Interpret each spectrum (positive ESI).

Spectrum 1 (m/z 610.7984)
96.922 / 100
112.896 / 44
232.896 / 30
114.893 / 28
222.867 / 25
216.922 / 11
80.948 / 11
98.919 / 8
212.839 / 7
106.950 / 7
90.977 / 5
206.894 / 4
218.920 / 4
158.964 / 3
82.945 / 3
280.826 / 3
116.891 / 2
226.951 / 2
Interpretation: Likely inorganic or metal-containing ion. Confidence 0.80. RT = 0.6 min

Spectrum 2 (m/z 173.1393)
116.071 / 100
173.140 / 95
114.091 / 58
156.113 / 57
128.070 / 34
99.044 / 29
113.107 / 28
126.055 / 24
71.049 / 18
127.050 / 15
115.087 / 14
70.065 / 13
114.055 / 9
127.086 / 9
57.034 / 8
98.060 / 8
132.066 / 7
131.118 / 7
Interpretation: Likely formula C7H16N4O ([M+H]+, ion C7H17N4O+). RT = 0.7 min

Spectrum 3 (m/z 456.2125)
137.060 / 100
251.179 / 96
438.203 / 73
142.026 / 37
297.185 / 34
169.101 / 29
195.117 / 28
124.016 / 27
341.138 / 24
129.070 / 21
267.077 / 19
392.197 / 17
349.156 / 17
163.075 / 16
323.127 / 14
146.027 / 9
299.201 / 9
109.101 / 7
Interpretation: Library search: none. Tentative formulas, best first: C22H35NO7P+, score 0.88; C27H31NNaO4+, score 0.11. Top candidate: [M+H]+ of C22H34NO7P. Assuming C22H35NO7P+: assigned ions: 438.203 C22H33NO6P+, 392.197 C21H31NO4P+, 349.156 C19H26O4P+, 299.201 C20H27O2+, 297.185 C20H25O2+, 267.077 C13H16O4P+, 251.179 C19H23+, 195.117 C15H15+, 169.101 C13H13+, 163.075 C10H11O2+, 142.026 C2H9NO4P+, 137.060 C8H9O2+, 129.070 C10H9+, 124.016 C2H7NO3P+, 109.101 C8H13+. Neutral losses: H2O to 438.203, CH2O2 + H2O to 392.197. RT = 4.0 min

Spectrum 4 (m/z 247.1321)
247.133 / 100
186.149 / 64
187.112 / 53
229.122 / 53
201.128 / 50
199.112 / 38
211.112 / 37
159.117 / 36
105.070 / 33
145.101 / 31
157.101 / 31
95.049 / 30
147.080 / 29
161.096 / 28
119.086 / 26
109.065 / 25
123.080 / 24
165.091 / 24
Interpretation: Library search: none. No confident formula. Neutral losses: H2O to 229.122, 2 H2O to 211.112, CH2O2 to 201.128, C2H4O2 to 187.112. Small ions: 159.117 C12H15+, 157.101 C12H13+, 145.101 C11H13+, 123.080 C8H11O+, 119.086 C9H11+, 109.065 C7H9O+, 105.070 C8H9+, 95.049 C6H7O+. RT = 3.2 min

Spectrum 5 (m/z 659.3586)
185.165 / 100 C10H21N2O+
86.096 / 68 C5H12N+
213.160 / 57 C11H21N2O2+
72.081 / 44 C4H10N+
243.134 / 38 C11H19N2O4+
187.072 / 32
102.055 / 27 C4H8NO2+
169.061 / 21 C7H9N2O3+
298.103 / 20 C12H16N3O6+
130.050 / 20 C5H8NO3+
316.114 / 19 C12H18N3O7+
132.102 / 18 C6H14NO2+
300.154 / 12 C11H20N6O4+•
270.109 / 11 C11H16N3O5+
197.128 / 10 C10H17N2O2+
215.139 / 10 C10H19N2O3+
286.139 / 7 C12H20N3O5+
365.180 / 7 C16H29O9+
Interpretation: Best ion formula, uncertain: C29H51N6O11+. Confidence 0.52. RT = 3.2 min

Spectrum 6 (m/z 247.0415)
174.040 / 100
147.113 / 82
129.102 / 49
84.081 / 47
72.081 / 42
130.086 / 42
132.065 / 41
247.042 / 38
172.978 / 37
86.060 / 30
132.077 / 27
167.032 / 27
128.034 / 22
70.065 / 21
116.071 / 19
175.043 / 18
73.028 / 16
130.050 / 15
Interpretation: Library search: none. No confident formula. Small ions: 174.040 C6H8NO5+, 73.028 C3H5O2+. RT = 0.7 min

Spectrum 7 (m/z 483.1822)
351.141 / 100 C14H19N6O5+
218.103 / 94 C10H12N5O+
236.114 / 14 C10H14N5O2+
216.086 / 10 C9H14NO5+
70.065 / 3
333.130 / 2
Interpretation: Likely formula C19H26N6O9 ([M+H]+, ion C19H27N6O9+). Confidence 0.85. RT = 2.5 min.
Possible structures for C19H26N6O9 [M+H]+ (probability): 0.13 O=C(O)CC(NC(=O)CCCCNc1ncnc2c1ncn2C1OC(CO)C(O)C1O)C(=O)O (in silico) | 0.87 other

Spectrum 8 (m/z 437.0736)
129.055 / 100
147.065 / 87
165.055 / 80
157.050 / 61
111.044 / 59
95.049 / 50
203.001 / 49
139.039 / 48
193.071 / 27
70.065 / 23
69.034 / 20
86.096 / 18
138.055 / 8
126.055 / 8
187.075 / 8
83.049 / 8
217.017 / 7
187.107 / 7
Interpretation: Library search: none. No confident formula. Small ions: 157.050 C7H9O4+, 147.065 C6H11O4+, 139.039 C7H7O3+, 138.055 C7H8NO2+, 129.055 C6H9O3+, 126.055 C6H8NO2+, 111.044 C6H7O2+, 95.049 C6H7O+, 86.096 C5H12N+, 83.049 C5H7O+, 70.065 C4H8N+, 69.034 C4H5O+. Commonly read as 86.096 (leucine or isoleucine immonium), 70.065 (proline immonium), though other structures fit. RT = 2.4 min

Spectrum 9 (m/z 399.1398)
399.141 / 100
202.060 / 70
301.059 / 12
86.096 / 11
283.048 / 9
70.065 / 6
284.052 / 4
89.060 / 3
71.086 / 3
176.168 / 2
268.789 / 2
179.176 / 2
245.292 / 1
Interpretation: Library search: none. No confident formula. Small ions: 86.096 C5H12N+, 70.065 C4H8N+. Commonly read as 86.096 (leucine or isoleucine immonium), though other structures fit. RT = 3.6 min

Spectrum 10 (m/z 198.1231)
95.060 / 100 C5H7N2+
154.134 / 94 C8H16N3+ loss of CO2
152.038 / 84
60.081 / 37 C3H10N+
198.123 / 26 C9H16N3O2+ precursor
153.063 / 10
80.948 / 10
138.052 / 9
181.058 / 7
82.945 / 5
155.079 / 4
108.011 / 4
61.011 / 4
156.964 / 4
124.938 / 3
Interpretation: Best ion formula, uncertain: C9H16N3O2+. This spectrum alone may not be enough to confirm it. Confidence 0.84. RT = 0.6 min.
Possible structures for C9H15N3O2 [M+H]+ (probability): 0.49 Hercynine, C[N+](C)(C)C(Cc1cnc[nH]1)C(=O)[O-] | 0.51 other

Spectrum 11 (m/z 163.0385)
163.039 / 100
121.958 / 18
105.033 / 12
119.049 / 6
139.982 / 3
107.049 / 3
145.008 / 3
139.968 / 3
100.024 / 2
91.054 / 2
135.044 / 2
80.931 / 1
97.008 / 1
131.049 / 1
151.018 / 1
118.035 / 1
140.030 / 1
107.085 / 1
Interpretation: Best ion formula, uncertain: C9H7O3+. RT = 3.7 min

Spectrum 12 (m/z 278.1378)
278.138 / 100 C15H20NO4+ precursor
93.070 / 41 C7H9+
110.096 / 40 C7H12N+
120.081 / 10 C8H10N+
260.094 / 8
147.044 / 8 C9H7O2+
126.022 / 6
151.039 / 5 C8H7O3+
232.098 / 4
231.113 / 4
91.054 / 3 C7H7+
153.091 / 3 C9H13O2+
230.175 / 3
121.084 / 2
237.037 / 2
125.096 / 2 C8H13O+
255.047 / 2
84.044 / 2 C4H6NO+
Interpretation: Tentatively Convolidine, COc1cc(C(=O)OC2CC3CCC(C2)N3)ccc1O (C15H19NO4, [M+H]+). Confidence 0.54. RT = 3.0 min.
Possible structures for C15H19NO4 [M+H]+ (probability): 0.54 Convolidine, COc1cc(C(=O)OC2CC3CCC(C2)N3)ccc1O | 0.46 other

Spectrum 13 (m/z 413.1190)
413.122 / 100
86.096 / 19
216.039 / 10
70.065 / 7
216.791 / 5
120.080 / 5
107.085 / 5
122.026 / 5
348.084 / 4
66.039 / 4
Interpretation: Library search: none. Tentative formulas, best first: C18H25N2O5S2+, score 0.16. Small ions: 120.080 C8H10N+, 107.085 C8H11+, 86.096 C5H12N+, 70.065 C4H8N+. Commonly read as 120.080 (phenylalanine immonium), 86.096 (leucine or isoleucine immonium), 70.065 (proline immonium), though other structures fit. RT = 3.5 min

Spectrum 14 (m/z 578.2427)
309.257 / 100 C23H33+
355.262 / 51 C24H35O2+
337.252 / 43 C24H33O+
407.224 / 30 C23H35O4S+
126.022 / 30 C2H8NO3S+
215.179 / 25 C16H23+
319.241 / 22 C24H31+
145.101 / 21 C11H13+
149.132 / 19 C11H17+
147.117 / 15 C11H15+
245.154 / 13 C16H21O2+
201.164 / 13 C15H21+
199.148 / 11 C15H19+
213.163 / 10 C16H21+
259.169 / 10 C17H23O2+
227.143 / 10 C16H19O+
161.132 / 10 C12H17+
109.101 / 9 C8H13+
Interpretation: Likely formula C26H43NO9S2 ([M+H]+, ion C26H44NO9S2+). Confidence 0.78. RT = 3.8 min.
Possible structures for C26H43NO9S2 [M+H]+ (probability): 0.18 CC(CCC(=O)NCCS(=O)(=O)O)C1CCC2C3CCC4CC(OS(=O)(=O)O)CCC4(C)C3CC(=O)C12C (in silico) | 0.82 other

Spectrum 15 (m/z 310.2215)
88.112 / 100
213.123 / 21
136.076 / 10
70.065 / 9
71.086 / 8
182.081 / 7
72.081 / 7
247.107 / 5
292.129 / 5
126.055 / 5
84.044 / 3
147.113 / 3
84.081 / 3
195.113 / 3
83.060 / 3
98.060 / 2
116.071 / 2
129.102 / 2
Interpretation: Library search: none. Tentative formulas, best first: C14H32NO6+, score 0.20. Small ions: 136.076 C8H10NO+, 88.112 C5H14N+, 72.081 C4H10N+, 71.086 C5H11+, 70.065 C4H8N+. RT = 2.1 min

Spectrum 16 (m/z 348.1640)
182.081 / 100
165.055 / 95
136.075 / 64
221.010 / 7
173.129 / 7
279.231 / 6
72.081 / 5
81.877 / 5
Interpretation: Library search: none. No confident formula. Small ions: 136.075 C8H10NO+, 72.081 C4H10N+. Commonly read as 136.075 (tyrosine immonium), though other structures fit. RT = 0.9 min

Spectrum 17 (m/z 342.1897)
86.096 / 100 C5H12N+
116.071 / 70 C5H10NO2+
130.086 / 54 C6H12NO2+
70.065 / 35 C4H8N+
342.193 / 34 C17H28NO6+ precursor
85.028 / 34 C4H5O2+
181.085 / 29 C10H13O3+
283.117 / 24 C14H19O6+ loss of C3H9N
183.149 / 21
189.128 / 19 C13H17O+
153.090 / 18 C9H13O2+
237.112 / 18 C13H17O4+
217.123 / 17 C14H17O2+
229.155 / 14
161.133 / 13 C12H17+
175.112 / 12 C12H15O+
185.165 / 12
119.086 / 11 C9H11+
Interpretation: Best ion formula, uncertain: C17H28NO6+. Confidence 0.64. RT = 3.4 min

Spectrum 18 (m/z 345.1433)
136.076 / 100 C8H10NO+
177.055 / 17 C10H9O3+
86.096 / 17 C5H12N+
72.081 / 6 C4H10N+
182.081 / 5 C9H12NO3+
265.154 / 4
165.055 / 3
89.107 / 3
119.049 / 3
115.087 / 3
129.102 / 3
84.081 / 2
203.139 / 2
Interpretation: Likely Tyr-Tyr, NC(Cc1ccc(O)cc1)C(=O)NC(Cc1ccc(O)cc1)C(=O)O or a close isomer (C18H20N2O5, [M+H]+). Confidence 0.90. RT = 2.5 min.
Possible structures for C18H20N2O5 [M+H]+ (probability): 0.90 Tyr-Tyr, NC(Cc1ccc(O)cc1)C(=O)NC(Cc1ccc(O)cc1)C(=O)O | 0.10 other

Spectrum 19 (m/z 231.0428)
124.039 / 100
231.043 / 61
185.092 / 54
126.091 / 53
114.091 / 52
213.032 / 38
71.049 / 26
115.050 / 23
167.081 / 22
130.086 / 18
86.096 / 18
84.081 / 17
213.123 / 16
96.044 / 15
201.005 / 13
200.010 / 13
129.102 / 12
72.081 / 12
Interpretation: Ion formula C8H11N2O4S+; adduct and structure open. A better scan would help confirm this. RT = 2.3 min

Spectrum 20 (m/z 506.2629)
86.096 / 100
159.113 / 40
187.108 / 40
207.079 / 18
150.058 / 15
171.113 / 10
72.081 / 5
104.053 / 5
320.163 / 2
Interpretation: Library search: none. No confident formula. Small ions: 171.113 C8H15N2O2+, 159.113 C7H15N2O2+, 86.096 C5H12N+, 72.081 C4H10N+. Commonly read as 86.096 (leucine or isoleucine immonium), though other structures fit. RT = 3.2 min

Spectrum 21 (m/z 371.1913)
139.039 / 100 C7H7O3+
116.071 / 48 C5H10NO2+
87.055 / 43 C3H7N2O+
114.091 / 33 C6H12NO+
196.061 / 32 C9H10NO4+
147.044 / 28 C9H7O2+
195.076 / 24 C9H11N2O3+
129.055 / 24 C6H9O3+
142.086 / 24 C7H12NO2+
213.087 / 22 C9H13N2O4+
123.044 / 19 C7H7O2+
111.044 / 18 C6H7O2+
70.065 / 18 C4H8N+
72.081 / 17 C4H10N+
185.092 / 16 C8H13N2O3+
86.097 / 16 C5H12N+
105.033 / 14 C7H5O+
165.055 / 13 C9H9O3+
Interpretation: Likely formula C16H26N4O6 ([M+H]+, ion C16H27N4O6+). A better scan would help confirm this. Confidence 0.76. RT = 2.8 min

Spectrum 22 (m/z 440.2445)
255.211 / 100 C19H27+
422.235 / 67 C23H36NO4S+ loss of H2O
301.216 / 67 C20H29O2+
121.101 / 51 C9H13+
257.069 / 48
147.117 / 38 C11H15+
95.085 / 34 C7H11+
193.122 / 24 C12H17O2+
133.101 / 23 C10H13+
275.080 / 23
135.117 / 23 C10H15+
275.201 / 16 C18H27O2+
173.132 / 14 C13H17+
231.090 / 13
283.205 / 13 C20H27O+
107.085 / 13 C8H11+
229.194 / 12 C17H25+
149.133 / 12 C11H17+
Interpretation: Likely formula C23H37NO5S ([M+H]+, ion C23H38NO5S+). Confidence 0.81. RT = 4.1 min

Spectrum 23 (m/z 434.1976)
416.188 / 100 C23H30NO4S+ loss of H2O
122.027 / 58 C3H8NO2S+
281.135 / 54 C19H21S+
161.042 / 36 C10H9S+
267.174 / 20 C19H23O+
370.183 / 18 C22H28NO2S+ loss of CH2O2 + H2O
327.142 / 11 C20H23O2S+
283.151 / 10 C19H23S+
288.104 / 7 C16H18NO2S+
145.065 / 6 C10H9O+
225.073 / 6 C15H13S+
187.058 / 6 C12H11S+
107.086 / 6 C8H11+
249.164 / 6 C19H21+
185.096 / 6 C13H13O+
312.195 / 6 C20H26NO2+
248.074 / 5 C13H14NO2S+
132.011 / 5 C4H6NO2S+
Interpretation: Best ion formula, uncertain: C23H32NO5S+. Confidence 0.54. RT = 4.0 min

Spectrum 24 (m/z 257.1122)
257.113 / 100 C11H17N2O5+ precursor
125.071 / 55 C6H9N2O+
240.086 / 43 C11H14NO5+ loss of NH3
108.044 / 10 C6H6NO+
229.005 / 9
221.010 / 7
124.039 / 7 C6H6NO2+
82.065 / 5 C5H8N+
149.023 / 4 C8H5O3+
219.055 / 3
233.050 / 2
218.993 / 2
210.994 / 2
237.064 / 1
57.070 / 1
239.021 / 1
83.085 / 1
191.001 / 1
Interpretation: Tentatively 1-(beta-Ribofuranosyl)-1,4-dihydronicotinamide, NC(=O)C1=CN(C2OC(CO)C(O)C2O)C=CC1 (C11H16N2O5, [M+H]+). Confidence 0.59. RT = 1.5 min.
Possible structures for C11H16N2O5 [M+H]+ (probability): 0.59 1-(beta-Ribofuranosyl)-1,4-dihydronicotinamide, NC(=O)C1=CN(C2OC(CO)C(O)C2O)C=CC1 | 0.04 NC(=O)C1=CN(C2(O)COC(CO)C2O)C=CC1 | 0.37 other

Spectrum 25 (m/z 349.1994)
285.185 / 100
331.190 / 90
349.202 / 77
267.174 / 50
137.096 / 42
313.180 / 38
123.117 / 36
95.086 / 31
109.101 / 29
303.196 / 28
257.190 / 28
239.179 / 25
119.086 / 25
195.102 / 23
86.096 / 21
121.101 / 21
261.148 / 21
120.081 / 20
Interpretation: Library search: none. No confident formula. Neutral losses: H2O to 331.190, 2 H2O to 313.180, CH2O2 to 303.196, CH2O2 + H2O to 285.185. Small ions: 137.096 C9H13O+, 123.117 C9H15+, 121.101 C9H13+, 120.081 C8H10N+, 119.086 C9H11+, 109.101 C8H13+, 95.086 C7H11+, 86.096 C5H12N+. Commonly read as 120.081 (phenylalanine immonium), 86.096 (leucine or isoleucine immonium), though other structures fit. RT = 3.5 min

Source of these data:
Species: Nasua nasua
MS platform: Q Exactive
Method: LC-MS/MS, Q Exactive, DDA
Material: feces
Extract: 50% methanol
Title: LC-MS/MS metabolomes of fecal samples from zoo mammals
